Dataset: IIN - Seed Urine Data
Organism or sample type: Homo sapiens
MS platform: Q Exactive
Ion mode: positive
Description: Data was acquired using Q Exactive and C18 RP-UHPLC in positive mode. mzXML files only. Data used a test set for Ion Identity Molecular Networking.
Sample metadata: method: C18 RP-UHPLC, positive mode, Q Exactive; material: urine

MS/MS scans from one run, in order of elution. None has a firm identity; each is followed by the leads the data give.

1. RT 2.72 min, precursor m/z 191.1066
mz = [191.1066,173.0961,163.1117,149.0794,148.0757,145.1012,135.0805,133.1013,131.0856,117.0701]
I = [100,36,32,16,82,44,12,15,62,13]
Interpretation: Ion formula C12H15O2+; adduct and structure open. Estimated probability 1.00.
Peak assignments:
- 117.0701: C9H9+ (loss of C3H6O2)
- 131.0856: C10H11+ (loss of C2H4O2)
- 133.1013: C10H13+ (loss of C2H2O2)
- 135.0805: C9H11O+ (loss of C3H4O)
- 145.1012: C11H13+ (loss of CH2O2)
- 163.1117: C11H15O+ (loss of CO)
- 173.0961: C12H13O+ (loss of H2O)
- 191.1066: C12H15O2+ (precursor)

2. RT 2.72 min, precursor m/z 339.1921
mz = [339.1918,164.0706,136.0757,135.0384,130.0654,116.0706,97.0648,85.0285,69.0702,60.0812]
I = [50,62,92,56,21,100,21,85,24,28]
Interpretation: Small ions: 136.0757 C8H10NO+, 130.0654 C9H8N+, 116.0706 C5H10NO2+, 97.0648 C6H9O+, 85.0285 C4H5O2+, 69.0702 C5H9+, 60.0812 C3H10N+. No formula scored well. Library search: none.

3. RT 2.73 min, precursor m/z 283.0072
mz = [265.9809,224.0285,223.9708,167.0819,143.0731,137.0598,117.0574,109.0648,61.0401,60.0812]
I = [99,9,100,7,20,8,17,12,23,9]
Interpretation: Tentatively 5-Bromo-tryptophan, NC(Cc1c[nH]c2ccc(Br)cc12)C(=O)O or a related isomer (C11H11BrN2O2, [M+H]+). Estimated probability 0.51.
Chance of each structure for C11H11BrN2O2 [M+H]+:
- 5-Bromo-tryptophan, NC(Cc1c[nH]c2ccc(Br)cc12)C(=O)O, p=0.22
- 2-amino-3-(6-bromo-1H-indol-3-yl)propanoic acid, NC(Cc1c[nH]c2cc(Br)ccc12)C(=O)O, p=0.18
- other, p=0.60
Peak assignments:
- 109.0648: C7H9O+
- 117.0574: C8H7N+•
- 137.0598: C8H9O2+
- 143.0731: C10H9N+•
- 167.0819: C8H11N2O2+
- 223.9708: C9H7BrNO+ (loss of C2H5NO)
- 265.9809: C11H9BrNO2+ (loss of NH3)

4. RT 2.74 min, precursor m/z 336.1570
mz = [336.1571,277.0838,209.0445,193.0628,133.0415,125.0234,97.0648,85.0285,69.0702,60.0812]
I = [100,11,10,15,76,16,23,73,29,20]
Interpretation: Precursor loses C3H9N to 277.0838. Candidate ion formulas, none certain: C14H27NO6P+, score 0.50. The first would be C14H26NO6P as [M+H]+. If C14H27NO6P+: assigned ions: 277.0838 C11H18O6P+, 193.0628 C7H14O4P+, 125.0234 C6H5O3+, 97.0648 C6H9O+, 85.0285 C4H5O2+, 69.0702 C5H9+, 60.0812 C3H10N+. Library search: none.

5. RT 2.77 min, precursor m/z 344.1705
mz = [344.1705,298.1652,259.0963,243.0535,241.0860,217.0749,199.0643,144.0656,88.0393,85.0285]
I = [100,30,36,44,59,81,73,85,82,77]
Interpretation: Best ion formula, uncertain: C16H26NO7+. Estimated probability 0.63.
Peak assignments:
- 85.0285: C4H5O2+
- 88.0393: C3H6NO2+
- 144.0656: C6H10NO3+
- 241.0860: C15H13O3+
- 259.0963: C15H15O4+ (loss of CH11NO3)
- 298.1652: C15H24NO5+ (loss of CH2O2)
- 344.1705: C16H26NO7+ (precursor)

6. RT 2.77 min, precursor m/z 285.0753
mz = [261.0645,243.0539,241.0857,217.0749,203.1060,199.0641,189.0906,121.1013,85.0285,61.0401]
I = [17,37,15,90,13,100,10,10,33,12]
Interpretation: Likely metal adduct ion. Estimated probability 0.55.

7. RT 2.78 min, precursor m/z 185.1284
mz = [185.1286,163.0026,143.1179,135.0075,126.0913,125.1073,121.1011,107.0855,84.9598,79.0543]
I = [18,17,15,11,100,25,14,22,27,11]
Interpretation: Tentatively N-[3-(2-oxopyrrolidin-1-yl)propyl]acetamide, CC(=O)NCCCN1CCCC1=O or a related isomer (C9H16N2O2, [M+H]+). Estimated probability 0.51.
Chance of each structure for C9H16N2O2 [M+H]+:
- N-[3-(2-oxopyrrolidin-1-yl)propyl]acetamide, CC(=O)NCCCN1CCCC1=O, p=0.42
- other, p=0.58
Peak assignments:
- 79.0543: C6H7+
- 107.0855: C8H11+ (loss of CH6N2O2)
- 125.1073: C7H13N2+ (loss of C2H4O2)
- 126.0913: C7H12NO+ (loss of C2H5NO)
- 143.1179: C7H15N2O+ (loss of C2H2O)
- 185.1286: C9H17N2O2+ (precursor)

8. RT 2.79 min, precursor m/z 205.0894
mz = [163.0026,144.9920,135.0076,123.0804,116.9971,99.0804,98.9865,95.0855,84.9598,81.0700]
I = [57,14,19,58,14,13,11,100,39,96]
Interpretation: Best ion formula, uncertain: C9H17O3S+. Estimated probability 0.51.
Peak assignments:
- 81.0700: C6H9+
- 95.0855: C7H11+
- 99.0804: C6H11O+
- 123.0804: C8H11O+ (loss of CH6O2S)

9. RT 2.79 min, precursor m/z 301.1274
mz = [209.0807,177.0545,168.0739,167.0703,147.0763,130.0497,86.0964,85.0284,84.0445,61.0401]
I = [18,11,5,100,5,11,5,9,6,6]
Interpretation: Best ion formula, uncertain: C14H21O7+. Estimated probability 0.73.
Chance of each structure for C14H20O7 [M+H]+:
- COc1cc(CCC(=O)OCC(O)CO)cc(OC)c1O (in silico), p=0.11
- other, p=0.89
Peak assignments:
- 85.0284: C4H5O2+
- 167.0703: C9H11O3+
- 209.0807: C11H13O4+ (loss of C3H8O3)

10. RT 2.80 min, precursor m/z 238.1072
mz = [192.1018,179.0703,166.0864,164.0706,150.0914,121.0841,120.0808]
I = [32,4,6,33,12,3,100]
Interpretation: Likely formula C12H15NO4 ([M+H]+, ion C12H16NO4+). Estimated probability 0.95.
Chance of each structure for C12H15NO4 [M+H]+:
- N-lactoyl-phenylalanine, CC(O)C(=O)NC(Cc1ccccc1)C(=O)O, p=0.21
- other, p=0.79
Peak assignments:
- 120.0808: C8H10N+
- 150.0914: C9H12NO+ (loss of C3H4O3)
- 164.0706: C9H10NO2+ (loss of C3H6O2)
- 166.0864: C9H12NO2+ (loss of C3H4O2)
- 192.1018: C11H14NO2+ (loss of CH2O2)

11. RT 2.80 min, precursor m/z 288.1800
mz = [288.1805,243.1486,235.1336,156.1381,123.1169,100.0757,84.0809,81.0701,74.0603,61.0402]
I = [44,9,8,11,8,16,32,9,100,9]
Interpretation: Best ion formula, uncertain: C14H26NO5+. Estimated probability 0.78.
Peak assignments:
- 74.0603: C3H8NO+
- 81.0701: C6H9+
- 84.0809: C5H10N+
- 100.0757: C5H10NO+
- 123.1169: C9H15+
- 156.1381: C9H18NO+
- 235.1336: C14H19O3+ (loss of 2 H2O + NH3)
- 288.1805: C14H26NO5+ (precursor)

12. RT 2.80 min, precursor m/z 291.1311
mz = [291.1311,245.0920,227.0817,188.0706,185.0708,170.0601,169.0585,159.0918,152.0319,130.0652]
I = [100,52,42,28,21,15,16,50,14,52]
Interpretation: Ion formula C13H20N2NaO4+; adduct and structure open. Another ion of the same compound would help confirm this. Estimated probability 0.94.
Peak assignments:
- 130.0652: C9H8N+
- 152.0319: C5H7NNaO3+
- 159.0918: C10H11N2+
- 169.0585: C5H10N2NaO3+
- 170.0601: C11H8NO+
- 185.0708: C11H9N2O+
- 188.0706: C11H10NO2+
- 291.1311: C13H20N2NaO4+ (precursor)

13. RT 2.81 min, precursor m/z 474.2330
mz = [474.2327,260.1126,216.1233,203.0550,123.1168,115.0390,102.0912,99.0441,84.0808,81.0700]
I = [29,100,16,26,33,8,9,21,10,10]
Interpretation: Candidate ion formulas, none certain: C22H36NO10+, score 0.83. If C22H36NO10+: assigned ions: 260.1126 C11H18NO6+, 216.1233 C10H18NO4+, 203.0550 C8H11O6+, 123.1168 C9H15+, 115.0390 C5H7O3+, 99.0441 C5H7O2+, 81.0700 C6H9+. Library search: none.

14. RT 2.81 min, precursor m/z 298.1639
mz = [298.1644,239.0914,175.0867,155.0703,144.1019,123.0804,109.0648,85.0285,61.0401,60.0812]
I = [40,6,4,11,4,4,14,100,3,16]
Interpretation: Best ion formula, uncertain: C15H24NO5+. Another ion of the same compound would help confirm this. Estimated probability 0.88.
Peak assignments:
- 60.0812: C3H10N+
- 85.0285: C4H5O2+
- 109.0648: C7H9O+
- 123.0804: C8H11O+
- 144.1019: C7H14NO2+
- 155.0703: C8H11O3+
- 239.0914: C12H15O5+ (loss of C3H9N)
- 298.1644: C15H24NO5+ (precursor)

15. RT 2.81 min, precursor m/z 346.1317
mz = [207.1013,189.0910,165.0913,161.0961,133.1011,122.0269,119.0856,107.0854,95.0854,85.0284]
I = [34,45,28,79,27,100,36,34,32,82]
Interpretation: Best ion formula, uncertain: C15H24NO6S+. Estimated probability 0.57.
Peak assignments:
- 85.0284: C4H5O2+
- 95.0854: C7H11+
- 107.0854: C8H11+
- 119.0856: C9H11+
- 122.0269: C3H8NO2S+
- 133.1011: C10H13+
- 161.0961: C11H13O+
- 165.0913: C10H13O2+
- 189.0910: C12H13O2+
- 207.1013: C12H15O3+

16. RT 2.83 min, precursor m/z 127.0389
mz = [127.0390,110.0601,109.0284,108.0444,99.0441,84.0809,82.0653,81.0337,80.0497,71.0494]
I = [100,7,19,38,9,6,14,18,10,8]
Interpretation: Precursor loses H2O to 109.0284, CO to 99.0441, CH2O2 to 81.0337. Small ions: 109.0284 C6H5O2+, 99.0441 C5H7O2+, 81.0337 C5H5O+, 71.0494 C4H7O+. No formula scored well. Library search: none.

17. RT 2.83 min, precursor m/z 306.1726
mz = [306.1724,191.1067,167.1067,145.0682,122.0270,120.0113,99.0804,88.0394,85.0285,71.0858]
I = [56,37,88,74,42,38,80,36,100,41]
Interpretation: Likely formula C14H27NO4S ([M+H]+, ion C14H28NO4S+). A better scan would help confirm this. Estimated probability 0.74.
Chance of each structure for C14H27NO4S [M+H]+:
- CSCCCCCC(=O)OC(CC(=O)[O-])C[N+](C)(C)C (in silico), p=0.15
- other, p=0.85
Peak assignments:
- 71.0858: C5H11+
- 85.0285: C4H5O2+
- 88.0394: C3H6NO2+
- 99.0804: C6H11O+
- 120.0113: C3H6NO2S+
- 122.0270: C3H8NO2S+
- 145.0682: C7H13OS+
- 167.1067: C10H15O2+
- 191.1067: C12H15O2+
- 306.1724: C14H28NO4S+ (precursor)

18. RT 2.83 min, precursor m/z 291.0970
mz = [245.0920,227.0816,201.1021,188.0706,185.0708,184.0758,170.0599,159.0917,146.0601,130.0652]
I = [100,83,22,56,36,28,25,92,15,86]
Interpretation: [M+H]+ of C14H14N2O5; best candidate, uncertain: Malonyltryptophan, O=C(O)CC(=O)NC(Cc1c[nH]c2ccccc12)C(=O)O. Estimated probability 0.67.
Chance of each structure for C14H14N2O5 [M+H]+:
- Malonyltryptophan, O=C(O)CC(=O)NC(Cc1c[nH]c2ccccc12)C(=O)O, p=0.67
- other, p=0.33
Peak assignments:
- 130.0652: C9H8N+
- 146.0601: C9H8NO+
- 159.0917: C10H11N2+
- 170.0599: C11H8NO+
- 184.0758: C12H10NO+
- 185.0708: C11H9N2O+
- 188.0706: C11H10NO2+
- 201.1021: C12H13N2O+ (loss of C2H2O4)
- 227.0816: C13H11N2O2+ (loss of CH2O2 + H2O)
- 245.0920: C13H13N2O3+ (loss of CH2O2)

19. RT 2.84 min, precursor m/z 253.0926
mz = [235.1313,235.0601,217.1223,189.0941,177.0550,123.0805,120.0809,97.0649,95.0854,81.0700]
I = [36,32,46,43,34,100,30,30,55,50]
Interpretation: Candidate ion formulas, none certain: C10H13N4O4+, score 0.23. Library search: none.

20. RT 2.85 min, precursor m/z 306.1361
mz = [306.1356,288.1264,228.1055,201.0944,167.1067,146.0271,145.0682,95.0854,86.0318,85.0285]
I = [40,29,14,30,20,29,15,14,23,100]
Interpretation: Likely formula C13H23NO5S ([M+H]+, ion C13H24NO5S+). A better scan would help confirm this. Estimated probability 0.72.
Peak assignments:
- 85.0285: C4H5O2+
- 95.0854: C7H11+
- 145.0682: C7H13OS+
- 146.0271: C5H8NO2S+
- 167.1067: C10H15O2+
- 201.0944: C10H17O2S+
- 228.1055: C11H18NO2S+ (loss of C2H6O3)
- 288.1264: C13H22NO4S+ (loss of H2O)
- 306.1356: C13H24NO5S+ (precursor)

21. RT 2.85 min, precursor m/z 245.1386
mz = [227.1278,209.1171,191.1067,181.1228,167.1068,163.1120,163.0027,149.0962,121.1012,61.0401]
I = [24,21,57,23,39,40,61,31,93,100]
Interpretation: Precursor loses H2O to 227.1278, 2 H2O to 209.1171, 3 H2O to 191.1067, CH2O2 + H2O to 181.1228. Small ions: 121.1012 C9H13+. No formula scored well. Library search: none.

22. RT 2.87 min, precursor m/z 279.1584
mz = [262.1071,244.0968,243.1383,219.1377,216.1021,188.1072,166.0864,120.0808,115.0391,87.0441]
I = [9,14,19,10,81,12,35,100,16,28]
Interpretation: Precursor loses 2 H2O to 243.1383. Small ions: 120.0808 C8H10N+, 115.0391 C5H7O3+, 87.0441 C4H7O2+. No formula scored well. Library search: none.

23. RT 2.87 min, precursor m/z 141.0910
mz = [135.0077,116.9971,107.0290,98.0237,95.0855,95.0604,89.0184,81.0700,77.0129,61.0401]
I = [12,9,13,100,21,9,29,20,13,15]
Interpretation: Likely formula C8H12O2 ([M+H]+, ion C8H13O2+). Some main peaks are unassigned, so the spectrum may be mixed.

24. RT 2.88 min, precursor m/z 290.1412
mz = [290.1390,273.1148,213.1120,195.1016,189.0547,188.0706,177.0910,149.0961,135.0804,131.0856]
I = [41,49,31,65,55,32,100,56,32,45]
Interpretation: Precursor loses NH3 to 273.1148. Candidate ion formulas, none certain: C13H24NO4S+, score 0.87. If C13H24NO4S+: assigned ions: 273.1148 C13H21O4S+, 213.1120 C11H17O4+, 195.1016 C11H15O3+, 177.0910 C11H13O2+, 149.0961 C10H13O+, 135.0804 C9H11O+, 131.0856 C10H11+. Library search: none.

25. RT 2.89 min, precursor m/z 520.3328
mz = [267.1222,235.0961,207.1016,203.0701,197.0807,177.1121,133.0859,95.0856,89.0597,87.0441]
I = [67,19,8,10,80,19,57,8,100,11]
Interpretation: [M+NH4]+ of C22H46O12; best candidate, uncertain: undecaethylene glycol, OCCOCCOCCOCCOCCOCCOCCOCCOCCOCCOCCO. Estimated probability 0.60.
Chance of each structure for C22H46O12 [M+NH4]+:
- undecaethylene glycol, OCCOCCOCCOCCOCCOCCOCCOCCOCCOCCOCCO, p=0.60
- other, p=0.40
Peak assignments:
- 87.0441: C4H7O2+
- 89.0597: C4H9O2+
- 95.0856: C7H11+
- 133.0859: C6H13O3+
- 177.1121: C8H17O4+
- 197.0807: C10H13O4+
- 203.0701: C12H11O3+
- 207.1016: C12H15O3+
- 235.0961: C13H15O4+
- 267.1222: C14H19O5+

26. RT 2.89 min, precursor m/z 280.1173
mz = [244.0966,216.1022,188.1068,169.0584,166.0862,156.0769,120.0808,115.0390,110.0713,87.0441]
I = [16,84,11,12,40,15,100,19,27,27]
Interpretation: [M+H]+ of C14H17NO5; best candidate, uncertain: 5-[[(1S)-1-carboxy-2-phenylethyl]amino]-5-oxopentanoic acid, O=C(O)CCCC(=O)NC(Cc1ccccc1)C(=O)O. Estimated probability 0.60.
Chance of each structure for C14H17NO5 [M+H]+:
- 5-[[(1S)-1-carboxy-2-phenylethyl]amino]-5-oxopentanoic acid, O=C(O)CCCC(=O)NC(Cc1ccccc1)C(=O)O, p=0.60
- other, p=0.40
Peak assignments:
- 87.0441: C4H7O2+
- 115.0390: C5H7O3+
- 120.0808: C8H10N+
- 166.0862: C9H12NO2+
- 188.1068: C12H14NO+ (loss of C2H4O4)
- 216.1022: C13H14NO2+ (loss of CH2O2 + H2O)
- 244.0966: C14H14NO3+ (loss of 2 H2O)

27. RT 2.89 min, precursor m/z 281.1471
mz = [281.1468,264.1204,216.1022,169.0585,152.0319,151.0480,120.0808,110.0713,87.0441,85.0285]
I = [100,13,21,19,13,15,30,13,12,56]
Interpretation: [M+Na]+ of C12H22N2O4; probably Gln-C7:0, CCCCCCC(=O)NC(CCC(N)=O)C(=O)O or a near isomer. Estimated probability 0.75.
Peak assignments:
- 85.0285: C4H5O2+
- 87.0441: C4H7O2+
- 120.0808: C8H10N+
- 151.0480: C5H8N2NaO2+
- 152.0319: C5H7NNaO3+
- 169.0585: C5H10N2NaO3+
- 264.1204: C12H19NNaO4+ (loss of NH3)
- 281.1468: C12H22N2NaO4+ (precursor)

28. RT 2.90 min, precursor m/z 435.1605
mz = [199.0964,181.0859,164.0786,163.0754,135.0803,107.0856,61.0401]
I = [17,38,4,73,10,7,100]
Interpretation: Candidate ion formulas, none certain: C17H27N2O11+, score 0.63. The first would be C17H26N2O11 as [M+H]+. If C17H27N2O11+: fragments: 199.0964 C10H15O4+, 181.0859 C10H13O3+, 163.0754 C10H11O2+, 135.0803 C9H11O+, 107.0856 C8H11+. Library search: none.

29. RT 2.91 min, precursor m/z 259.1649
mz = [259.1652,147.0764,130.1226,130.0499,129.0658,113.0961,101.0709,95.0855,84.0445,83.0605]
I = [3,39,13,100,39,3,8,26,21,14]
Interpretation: Tentatively 4-methylhexanoylglutamine, CCC(C)CCC(=O)NC(CCC(N)=O)C(=O)O or a related isomer (C12H22N2O4, [M+H]+). Estimated probability 0.53.
Chance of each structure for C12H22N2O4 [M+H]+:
- Gln-C7:0, CCCCCCC(=O)NC(CCC(N)=O)C(=O)O, p=0.30
- 4-methylhexanoylglutamine, CCC(C)CCC(=O)NC(CCC(N)=O)C(=O)O, p=0.14
- CC(C)CCCC(=O)NC(CCC(N)=O)C(=O)O (in silico), p=0.04
- other, p=0.52
Peak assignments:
- 83.0605: C4H7N2+
- 84.0445: C4H6NO+
- 95.0855: C7H11+
- 101.0709: C4H9N2O+
- 129.0658: C5H9N2O2+
- 130.0499: C5H8NO3+
- 130.1226: C7H16NO+
- 147.0764: C5H11N2O3+
- 259.1652: C12H23N2O4+ (precursor)

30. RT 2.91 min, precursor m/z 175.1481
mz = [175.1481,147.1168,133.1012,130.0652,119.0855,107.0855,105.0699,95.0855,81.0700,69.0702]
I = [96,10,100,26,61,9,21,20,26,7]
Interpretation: Ion formula C13H19+; adduct and structure open. A better scan would help confirm this. Estimated probability 0.96.
Peak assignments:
- 69.0702: C5H9+
- 81.0700: C6H9+ (loss of C7H10)
- 95.0855: C7H11+ (loss of C6H8)
- 105.0699: C8H9+ (loss of C5H10)
- 107.0855: C8H11+ (loss of C5H8)
- 119.0855: C9H11+ (loss of C4H8)
- 133.1012: C10H13+ (loss of C3H6)
- 147.1168: C11H15+ (loss of C2H4)
- 175.1481: C13H19+ (precursor)

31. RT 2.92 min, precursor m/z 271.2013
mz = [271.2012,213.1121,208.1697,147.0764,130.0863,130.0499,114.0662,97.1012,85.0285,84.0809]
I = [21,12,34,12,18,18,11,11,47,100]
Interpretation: Best ion formula, uncertain: C14H27N2O3+. Estimated probability 0.51.
Peak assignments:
- 84.0809: C5H10N+
- 85.0285: C4H5O2+
- 97.1012: C7H13+
- 130.0499: C5H8NO3+
- 130.0863: C6H12NO2+
- 147.0764: C5H11N2O3+
- 208.1697: C13H22NO+ (loss of CH5NO2)
- 271.2012: C14H27N2O3+ (precursor)

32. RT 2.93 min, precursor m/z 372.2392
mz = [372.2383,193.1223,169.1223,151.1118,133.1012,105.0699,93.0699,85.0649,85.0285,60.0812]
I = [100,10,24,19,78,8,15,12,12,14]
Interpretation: Best ion formula, uncertain: C19H34NO6+. A better scan would help confirm this. Estimated probability 0.72.
Peak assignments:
- 60.0812: C3H10N+
- 85.0285: C4H5O2+
- 85.0649: C5H9O+
- 93.0699: C7H9+
- 105.0699: C8H9+
- 133.1012: C10H13+
- 151.1118: C10H15O+
- 169.1223: C10H17O2+
- 193.1223: C12H17O2+
- 372.2383: C19H34NO6+ (precursor)

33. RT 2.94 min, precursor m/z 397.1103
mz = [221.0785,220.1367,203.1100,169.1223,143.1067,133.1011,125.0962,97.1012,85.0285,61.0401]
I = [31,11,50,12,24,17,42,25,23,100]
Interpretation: Likely formula C16H22O10 ([M+Na]+, ion C16H22NaO10+). A better scan would help confirm this. Estimated probability 0.80.
Peak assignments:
- 85.0285: C4H5O2+
- 97.1012: C7H13+
- 125.0962: C8H13O+
- 133.1011: C10H13+
- 143.1067: C8H15O2+
- 169.1223: C10H17O2+
- 221.0785: C10H14NaO4+

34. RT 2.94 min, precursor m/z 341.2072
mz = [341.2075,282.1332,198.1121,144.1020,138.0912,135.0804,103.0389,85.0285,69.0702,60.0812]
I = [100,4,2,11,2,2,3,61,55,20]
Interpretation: Best ion formula, uncertain: C17H29N2O5+. A better scan would help confirm this. Estimated probability 0.72.
Peak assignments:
- 60.0812: C3H10N+
- 69.0702: C5H9+
- 85.0285: C4H5O2+
- 103.0389: C4H7O3+
- 144.1020: C7H14NO2+
- 198.1121: C10H16NO3+
- 282.1332: C14H20NO5+ (loss of C3H9N)
- 341.2075: C17H29N2O5+ (precursor)
